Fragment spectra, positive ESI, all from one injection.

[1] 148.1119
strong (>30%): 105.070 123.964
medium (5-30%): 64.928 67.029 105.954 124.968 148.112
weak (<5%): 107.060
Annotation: Ion formula C10H14N+; adduct and structure open. This scan alone may not settle the call. Much of the strong signal is not assigned to this ion. Elutes at 6.6 min.

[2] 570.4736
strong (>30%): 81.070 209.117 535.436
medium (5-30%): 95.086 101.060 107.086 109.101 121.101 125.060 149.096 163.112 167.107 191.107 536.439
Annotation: Tentative composition C33H64NO6+. This ion alone may not settle the call. Elutes at 6.7 min.
Peaks: 535.436: C33H59O5+ (loss of H2O + NH3) | 209.117: C12H17O3+ | 191.107: C12H15O2+ | 167.107: C10H15O2+ | 163.112: C11H15O+ | 149.096: C10H13O+ | 125.060: C7H9O2+ | 109.101: C8H13+ | 107.086: C8H11+ | 101.060: C5H9O2+ | 95.086: C7H11+ | 81.070: C6H9+

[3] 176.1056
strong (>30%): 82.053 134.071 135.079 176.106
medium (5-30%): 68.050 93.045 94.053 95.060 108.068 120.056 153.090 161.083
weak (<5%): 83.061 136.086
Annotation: Tentative composition C9H15NNaO+. This ion alone may not settle the call. Elutes at 6.6 min.
Peaks: 176.106: precursor | 135.079: C7H12NaO+ (loss of C2H3N) | 68.050: C4H6N+

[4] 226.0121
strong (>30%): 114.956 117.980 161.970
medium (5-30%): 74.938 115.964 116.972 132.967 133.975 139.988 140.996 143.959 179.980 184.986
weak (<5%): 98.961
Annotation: Likely inorganic or metal-containing ion. Elutes at 6.7 min.

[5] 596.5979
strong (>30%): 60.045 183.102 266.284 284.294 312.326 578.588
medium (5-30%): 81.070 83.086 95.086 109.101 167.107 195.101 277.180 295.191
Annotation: Likely formula C38H77NO3 ([M+H]+, ion C38H78NO3+). Elutes at 6.7 min.
Peaks: 578.588: C38H76NO2+ (loss of H2O) | 312.326: C20H42NO+ | 284.294: C18H38NO+ | 266.284: C18H36N+ | 167.107: C10H15O2+ | 109.101: C8H13+ | 95.086: C7H11+ | 83.086: C6H11+ | 81.070: C6H9+ | 60.045: C2H6NO+

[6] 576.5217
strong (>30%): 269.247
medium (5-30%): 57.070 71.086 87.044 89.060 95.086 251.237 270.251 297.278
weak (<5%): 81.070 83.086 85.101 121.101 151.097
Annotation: Small ions: 95.086 C7H11+, 89.060 C4H9O2+, 87.044 C4H7O2+, 71.086 C5H11+, 57.070 C4H9+. Ranked ion formulas (unconfirmed): C33H70NO6+ (score 0.43, explains 95%). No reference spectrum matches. Elutes at 6.7 min.

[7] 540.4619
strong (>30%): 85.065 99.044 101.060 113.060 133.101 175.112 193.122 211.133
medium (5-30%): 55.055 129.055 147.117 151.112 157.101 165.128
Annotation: Tentative composition C32H62NO5+. Elutes at 6.6 min.
Peaks: 211.133: C12H19O3+ | 193.122: C12H17O2+ | 175.112: C12H15O+ | 165.128: C11H17O+ | 157.101: C12H13+ | 151.112: C10H15O+ | 147.117: C11H15+ | 129.055: C6H9O3+ | 113.060: C6H9O2+ | 101.060: C5H9O2+ | 99.044: C5H7O2+ | 85.065: C5H9O+ | 55.055: C4H7+

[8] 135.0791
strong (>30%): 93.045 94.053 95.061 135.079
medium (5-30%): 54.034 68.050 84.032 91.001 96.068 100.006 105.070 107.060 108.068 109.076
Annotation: Mass differences fit HCN to 108.068. Small ions: 107.060 C6H7N2+, 105.070 C8H9+, 95.061 C5H7N2+, 93.045 C5H5N2+, 68.050 C4H6N+. Formula: undetermined. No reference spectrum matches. Elutes at 6.7 min.

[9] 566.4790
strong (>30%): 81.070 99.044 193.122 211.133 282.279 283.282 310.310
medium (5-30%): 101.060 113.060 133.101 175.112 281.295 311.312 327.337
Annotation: Small ions: 81.070 C6H9+. Formula: undetermined. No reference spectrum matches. Elutes at 6.6 min.

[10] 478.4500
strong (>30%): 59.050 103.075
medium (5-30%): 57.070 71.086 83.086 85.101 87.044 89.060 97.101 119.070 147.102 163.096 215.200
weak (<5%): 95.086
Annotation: Small ions: 119.070 C5H11O3+, 97.101 C7H13+, 89.060 C4H9O2+, 87.044 C4H7O2+, 85.101 C6H13+, 83.086 C6H11+, 71.086 C5H11+, 59.050 C3H7O+, 57.070 C4H9+. Formula: undetermined. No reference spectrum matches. Elutes at 6.6 min.

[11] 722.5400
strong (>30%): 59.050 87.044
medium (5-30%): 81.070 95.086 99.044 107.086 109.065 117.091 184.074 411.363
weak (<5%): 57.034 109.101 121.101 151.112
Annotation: Small ions: 107.086 C8H11+, 95.086 C7H11+, 87.044 C4H7O2+, 81.070 C6H9+, 59.050 C3H7O+. Formula: undetermined. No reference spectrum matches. Elutes at 6.7 min.

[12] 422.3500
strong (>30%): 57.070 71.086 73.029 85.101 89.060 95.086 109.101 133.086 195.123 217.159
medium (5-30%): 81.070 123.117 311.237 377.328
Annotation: Likely formula C22H44O6 ([M+NH4]+, ion C22H48NO6+). Class: Carboxylic acids and derivatives. Elutes at 6.7 min.
Peaks: 377.328: C21H45O5+ (loss of CH3NO) | 217.159: C15H21O+ | 195.123: C8H19O5+ | 123.117: C9H15+ | 109.101: C8H13+ | 95.086: C7H11+ | 85.101: C6H13+ | 81.070: C6H9+ | 73.029: C3H5O2+ | 71.086: C5H11+ | 57.070: C4H9+
Candidates for C22H44O6 [M+NH4]+, with the chance of each: CCCCCCCCCCCCCOCCOCCOCCOCCOC=O (in silico) (0.20) | other (0.80)

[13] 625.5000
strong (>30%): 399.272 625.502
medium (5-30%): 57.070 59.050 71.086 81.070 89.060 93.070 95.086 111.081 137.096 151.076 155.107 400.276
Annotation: Small ions: 111.081 C7H11O+, 95.086 C7H11+, 93.070 C7H9+, 89.060 C4H9O2+, 81.070 C6H9+, 71.086 C5H11+, 59.050 C3H7O+, 57.070 C4H9+. Formula: undetermined. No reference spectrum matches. Elutes at 6.7 min.

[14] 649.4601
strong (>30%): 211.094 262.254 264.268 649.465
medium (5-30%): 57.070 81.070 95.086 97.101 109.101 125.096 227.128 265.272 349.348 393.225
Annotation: Small ions: 109.101 C8H13+, 97.101 C7H13+, 95.086 C7H11+, 81.070 C6H9+, 57.070 C4H9+. Formula: undetermined. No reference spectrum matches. Elutes at 6.7 min.

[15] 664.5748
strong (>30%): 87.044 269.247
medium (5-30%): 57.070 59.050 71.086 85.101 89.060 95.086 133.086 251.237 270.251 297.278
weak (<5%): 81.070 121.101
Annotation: Small ions: 95.086 C7H11+, 89.060 C4H9O2+, 87.044 C4H7O2+, 85.101 C6H13+, 71.086 C5H11+, 59.050 C3H7O+, 57.070 C4H9+. Formula: undetermined. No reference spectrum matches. Elutes at 6.6 min.

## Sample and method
Source: Homo sapiens
Acquired on: Q Exactive
Extract: ethanol-water (9:1)
Material: vagina
Method: C18 positive ESI, Q Exactive
Clinical group: healthy
Dataset: Amerindians UrbanizationGradient
